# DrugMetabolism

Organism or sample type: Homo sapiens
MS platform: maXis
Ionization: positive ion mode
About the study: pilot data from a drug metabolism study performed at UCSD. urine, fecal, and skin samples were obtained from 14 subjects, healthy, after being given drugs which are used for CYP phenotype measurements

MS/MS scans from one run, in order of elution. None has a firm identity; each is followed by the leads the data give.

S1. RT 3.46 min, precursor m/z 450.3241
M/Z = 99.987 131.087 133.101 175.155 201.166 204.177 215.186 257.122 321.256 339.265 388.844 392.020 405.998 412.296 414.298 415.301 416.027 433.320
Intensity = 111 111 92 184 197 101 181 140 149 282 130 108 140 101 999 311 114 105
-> C26H44NO5+; most likely C26H43NO5 as [M+H]+. No structure assigned. Confidence 0.88.
Possible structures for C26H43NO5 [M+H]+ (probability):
glycodeoxycholic acid, CC(CCC(=O)NCC(=O)O)C1CCC2C3CCC4CC(O)CCC4(C)C3CC(O)C12C 0.26
Glycohyodeoxycholic acid, CC(CCC(=O)NCC(=O)O)C1CCC2C3CC(O)C4CC(O)CCC4(C)C3CCC12C 0.04
CC(CCC(=O)NCC(=O)O)C1CCC2C3C(O)CC4C(O)CCCC4(C)C3CCC12C 0.03
not listed 0.67
Fragment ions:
133.101 C10H13+
321.256 C24H33+
339.265 C24H35O+
414.298 C26H40NO3+

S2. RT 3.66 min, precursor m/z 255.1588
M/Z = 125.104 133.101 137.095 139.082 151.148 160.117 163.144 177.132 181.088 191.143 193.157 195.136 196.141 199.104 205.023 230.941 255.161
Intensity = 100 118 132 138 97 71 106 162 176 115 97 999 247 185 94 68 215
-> The ion is C12H24NaO4+. This scan alone may not settle the call. Confidence 0.91.
Fragment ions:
133.101 C10H13+
137.095 C9H13O+
151.148 C11H19+
193.157 C11H22NaO+

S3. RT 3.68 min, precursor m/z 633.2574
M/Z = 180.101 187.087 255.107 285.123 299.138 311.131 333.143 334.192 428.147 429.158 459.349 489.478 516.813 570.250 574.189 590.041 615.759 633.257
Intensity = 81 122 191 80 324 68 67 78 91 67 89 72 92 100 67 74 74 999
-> Best ion formula, uncertain: C33H37N4O9+. This spectrum alone may not be enough to confirm it. Confidence 0.61.
Fragment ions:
180.101 C10H14NO2+
187.087 C11H11N2O+
285.123 C16H17N2O3+
299.138 C17H19N2O3+
333.143 C17H21N2O5+
334.192 C21H24N3O+
633.257 C33H37N4O9+ (precursor)

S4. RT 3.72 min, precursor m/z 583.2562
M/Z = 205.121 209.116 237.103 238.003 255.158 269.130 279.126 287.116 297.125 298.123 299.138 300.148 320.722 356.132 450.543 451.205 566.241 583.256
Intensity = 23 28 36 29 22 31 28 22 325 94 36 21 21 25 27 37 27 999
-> Best ion formula, uncertain: C33H35N4O6+. Confidence 0.74.
Fragment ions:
205.121 C13H17O2+
209.116 C12H17O3+
237.103 C15H13N2O+
279.126 C16H15N4O+
287.116 C19H15N2O+
298.123 C21H16NO+
299.138 C17H19N2O3+
300.148 C20H18N3+
451.205 C27H31O6+
583.256 C33H35N4O6+ (precursor)

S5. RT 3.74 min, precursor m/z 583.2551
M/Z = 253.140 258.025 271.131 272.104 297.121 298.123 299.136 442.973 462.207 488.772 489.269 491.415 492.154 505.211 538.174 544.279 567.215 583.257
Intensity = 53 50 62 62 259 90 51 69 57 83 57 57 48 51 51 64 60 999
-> Best ion formula, uncertain: C33H35N4O6+. Confidence 0.55.
Fragment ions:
271.131 C17H19O3+
297.121 C17H17N2O3+
462.207 C31H28NO3+
567.215 C32H31N4O6+
583.257 C33H35N4O6+ (precursor)

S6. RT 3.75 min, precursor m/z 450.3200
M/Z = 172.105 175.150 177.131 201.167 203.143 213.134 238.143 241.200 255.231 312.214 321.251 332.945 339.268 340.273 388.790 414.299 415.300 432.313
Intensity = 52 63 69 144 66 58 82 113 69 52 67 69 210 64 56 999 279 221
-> C26H44NO5+; most likely C26H43NO5 as [M+H]+. No structure assigned. Class: Steroids and steroid derivatives. Confidence 0.98.
Possible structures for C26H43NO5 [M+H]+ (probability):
glycodeoxycholic acid, CC(CCC(=O)NCC(=O)O)C1CCC2C3CCC4CC(O)CCC4(C)C3CC(O)C12C 0.30
Glycohyodeoxycholic acid, CC(CCC(=O)NCC(=O)O)C1CCC2C3CC(O)C4CC(O)CCC4(C)C3CCC12C 0.06
not listed 0.64
Fragment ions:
203.143 C14H19O+
238.143 C13H20NO3+
255.231 C16H31O2+
312.214 C17H30NO4+
339.268 C24H35O+
414.299 C26H40NO3+
432.313 C26H42NO4+

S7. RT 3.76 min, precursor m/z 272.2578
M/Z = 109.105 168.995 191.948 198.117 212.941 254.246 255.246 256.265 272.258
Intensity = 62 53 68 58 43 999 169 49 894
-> The ion is C16H34NO2+. This scan alone may not settle the call. Confidence 0.93.
Possible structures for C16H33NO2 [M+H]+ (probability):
3-dehydrohexadecasphinganine, CCCCCCCCCCCCCC(=O)C(N)CO 0.14
not listed 0.86
Fragment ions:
254.246 C16H32NO+
272.258 C16H34NO2+ (precursor)

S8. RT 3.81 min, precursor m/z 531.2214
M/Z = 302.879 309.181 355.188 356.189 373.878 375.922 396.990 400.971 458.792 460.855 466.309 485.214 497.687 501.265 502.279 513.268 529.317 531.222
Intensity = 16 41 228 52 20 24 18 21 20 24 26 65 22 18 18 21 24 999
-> Best ion formula, uncertain: C26H36NaO10+. This scan alone may not settle the call. Confidence 0.79.
Fragment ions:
485.214 C25H34NaO8+
531.222 C26H36NaO10+ (precursor)

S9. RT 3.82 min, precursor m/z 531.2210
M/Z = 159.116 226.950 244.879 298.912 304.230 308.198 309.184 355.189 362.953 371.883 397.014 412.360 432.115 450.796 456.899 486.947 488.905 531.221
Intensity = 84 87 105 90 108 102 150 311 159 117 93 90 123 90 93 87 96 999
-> Best ion formula, uncertain: C26H36NaO10+. This scan alone may not settle the call.

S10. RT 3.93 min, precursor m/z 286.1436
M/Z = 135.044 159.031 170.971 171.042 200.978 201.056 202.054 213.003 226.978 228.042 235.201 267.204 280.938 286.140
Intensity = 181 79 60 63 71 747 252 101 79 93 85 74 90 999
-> The ion is C17H20NO3+.

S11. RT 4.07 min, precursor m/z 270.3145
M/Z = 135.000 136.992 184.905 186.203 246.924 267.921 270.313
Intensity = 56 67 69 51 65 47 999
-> Best ion formula, uncertain: C18H40N+. This scan alone may not settle the call.

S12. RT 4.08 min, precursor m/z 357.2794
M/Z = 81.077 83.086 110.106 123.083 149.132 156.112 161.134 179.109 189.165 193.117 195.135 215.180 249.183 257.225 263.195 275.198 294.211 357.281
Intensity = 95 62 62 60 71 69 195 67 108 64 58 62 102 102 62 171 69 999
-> The ion is C24H37O2+. This scan alone may not settle the call.

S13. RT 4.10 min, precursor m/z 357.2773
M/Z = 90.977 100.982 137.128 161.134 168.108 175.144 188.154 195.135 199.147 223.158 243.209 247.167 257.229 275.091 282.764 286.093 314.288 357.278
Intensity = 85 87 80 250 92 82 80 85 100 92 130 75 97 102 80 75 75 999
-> The ion is C24H37O2+. This scan alone may not settle the call.

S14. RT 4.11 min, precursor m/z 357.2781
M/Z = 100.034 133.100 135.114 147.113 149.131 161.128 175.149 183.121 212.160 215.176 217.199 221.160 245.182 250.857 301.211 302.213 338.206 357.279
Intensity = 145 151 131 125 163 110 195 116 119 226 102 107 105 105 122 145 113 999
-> The ion is C24H37O2+. This scan alone may not settle the call. Much of the strong signal is not assigned to this ion.

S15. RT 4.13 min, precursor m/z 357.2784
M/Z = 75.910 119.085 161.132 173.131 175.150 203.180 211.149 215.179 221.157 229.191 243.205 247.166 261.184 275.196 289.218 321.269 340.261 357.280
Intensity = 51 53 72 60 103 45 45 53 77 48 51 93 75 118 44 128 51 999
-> Best ion formula, uncertain: C24H37O2+.

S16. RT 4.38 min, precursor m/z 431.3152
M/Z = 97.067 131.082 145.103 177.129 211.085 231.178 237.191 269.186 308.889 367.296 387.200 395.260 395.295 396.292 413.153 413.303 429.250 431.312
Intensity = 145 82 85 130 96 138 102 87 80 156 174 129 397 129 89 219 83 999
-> The ion is C27H43O4+.

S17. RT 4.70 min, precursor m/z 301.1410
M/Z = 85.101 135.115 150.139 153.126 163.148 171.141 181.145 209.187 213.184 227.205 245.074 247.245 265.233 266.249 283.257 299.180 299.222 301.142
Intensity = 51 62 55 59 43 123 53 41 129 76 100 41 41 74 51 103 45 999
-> Best ion formula, uncertain: C16H22NaO4+. This scan alone may not settle the call.

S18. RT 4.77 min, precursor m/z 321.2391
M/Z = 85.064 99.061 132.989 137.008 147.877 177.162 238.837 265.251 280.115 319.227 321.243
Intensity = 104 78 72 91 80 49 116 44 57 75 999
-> Best ion formula, uncertain: C20H33O3+. This scan alone may not settle the call.

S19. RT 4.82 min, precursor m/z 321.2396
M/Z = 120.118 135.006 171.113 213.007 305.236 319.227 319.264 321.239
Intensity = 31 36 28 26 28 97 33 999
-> Best ion formula, uncertain: C20H33O3+. This scan alone may not settle the call.

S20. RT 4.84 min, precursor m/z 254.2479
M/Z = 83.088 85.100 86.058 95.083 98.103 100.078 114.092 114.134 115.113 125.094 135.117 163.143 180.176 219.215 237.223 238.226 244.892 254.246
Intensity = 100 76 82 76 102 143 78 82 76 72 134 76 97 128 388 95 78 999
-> Best ion formula, uncertain: C16H32NO+.

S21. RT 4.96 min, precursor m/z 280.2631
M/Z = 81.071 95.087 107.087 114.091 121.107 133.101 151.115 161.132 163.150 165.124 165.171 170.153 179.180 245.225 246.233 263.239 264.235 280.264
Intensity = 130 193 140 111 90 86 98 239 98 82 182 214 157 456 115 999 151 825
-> Best ion formula, uncertain: C18H34NO+.

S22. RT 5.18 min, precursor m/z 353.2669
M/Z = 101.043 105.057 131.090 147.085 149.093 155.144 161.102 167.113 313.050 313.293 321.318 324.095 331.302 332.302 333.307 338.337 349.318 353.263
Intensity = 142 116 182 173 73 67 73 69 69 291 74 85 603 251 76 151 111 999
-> Best ion formula, uncertain: C19H38NaO4+. This ion alone may not settle the call. Much of the strong signal is not assigned to this ion.

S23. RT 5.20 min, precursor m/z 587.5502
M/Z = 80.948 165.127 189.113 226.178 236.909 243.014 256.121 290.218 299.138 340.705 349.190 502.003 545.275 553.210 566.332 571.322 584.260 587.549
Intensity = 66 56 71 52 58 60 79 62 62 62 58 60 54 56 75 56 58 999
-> Best ion formula, uncertain: C36H72N2NaO2+. This ion alone may not settle the call.

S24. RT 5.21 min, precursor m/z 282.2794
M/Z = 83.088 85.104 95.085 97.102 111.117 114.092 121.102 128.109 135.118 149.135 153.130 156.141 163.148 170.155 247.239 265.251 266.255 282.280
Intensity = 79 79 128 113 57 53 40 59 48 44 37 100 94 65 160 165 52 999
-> Probably FA 18:1 amide, C18H35NO, as [M+H]+.

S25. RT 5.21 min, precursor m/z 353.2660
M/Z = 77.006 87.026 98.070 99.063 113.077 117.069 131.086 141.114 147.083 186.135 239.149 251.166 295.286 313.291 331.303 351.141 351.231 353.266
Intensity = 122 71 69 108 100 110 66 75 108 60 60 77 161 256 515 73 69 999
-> The ion is C19H38NaO4+. This ion alone may not settle the call. Much of the strong signal is not assigned to this ion.
